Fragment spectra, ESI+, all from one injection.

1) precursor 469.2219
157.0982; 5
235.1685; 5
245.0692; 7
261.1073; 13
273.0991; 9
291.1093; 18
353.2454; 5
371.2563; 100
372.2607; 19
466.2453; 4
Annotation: Best ion formula, uncertain: C22H38KO8+. Another ion of the same compound would help confirm this. Much of the strong signal is not assigned to this ion. Eluted at 4.8 min.

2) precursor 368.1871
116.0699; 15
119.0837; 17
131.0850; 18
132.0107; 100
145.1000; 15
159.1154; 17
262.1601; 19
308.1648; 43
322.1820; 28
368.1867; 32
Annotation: Likely formula C19H29NO4S ([M+H]+, ion C19H30NO4S+). Eluted at 4.9 min.
Annotated peaks: 368.1867 C19H30NO4S+ (precursor) | 322.1820 C18H28NO2S+ (CH2O2 lost) | 308.1648 C17H26NO2S+ (C2H4O2 lost) | 159.1154 C12H15+ | 145.1000 C11H13+ | 132.0107 C4H6NO2S+ | 131.0850 C10H11+ | 116.0699 C5H10NO2+

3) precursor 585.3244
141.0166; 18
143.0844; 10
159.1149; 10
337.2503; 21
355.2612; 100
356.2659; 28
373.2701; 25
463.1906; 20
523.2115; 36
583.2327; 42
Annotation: Tentatively Cholic acid glucuronide, CC(CCC(=O)O)C1CCC2C3C(O)CC4CC(OC5OC(C(=O)O)C(O)C(O)C5O)CCC4(C)C3CC(O)C12C or a related isomer (C30H48O11, [M+H]+). Likely class: Steroids and steroid derivatives. Eluted at 5.1 min.
Possible structures for C30H48O11 [M+H]+ (probability): Cholic acid glucuronide, CC(CCC(=O)O)C1CCC2C3C(O)CC4CC(OC5OC(C(=O)O)C(O)C(O)C5O)CCC4(C)C3CC(O)C12C: 14% | hyocholoyl-24-O-(beta-glucuronate), CC(CCC(=O)OC1OC(C(=O)O)C(O)C(O)C1O)C1CCC2C3C(O)C(O)C4CC(O)CCC4(C)C3CCC12C: 4% | none of these: 82%
Annotated peaks: 373.2701 C24H37O3+ | 355.2612 C24H35O2+ | 143.0844 C11H11+ | 141.0166 C6H5O4+

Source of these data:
Source: Homo sapiens
MS platform: maXis
Preparation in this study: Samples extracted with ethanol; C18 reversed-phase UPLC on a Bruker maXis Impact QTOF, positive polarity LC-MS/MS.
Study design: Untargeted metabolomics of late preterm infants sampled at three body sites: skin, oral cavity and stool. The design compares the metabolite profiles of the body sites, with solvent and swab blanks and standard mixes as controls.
Method: C18 RP-UPLC maXis Impact positive mode
Clinical group: healthy late preterm infant
Material: feces
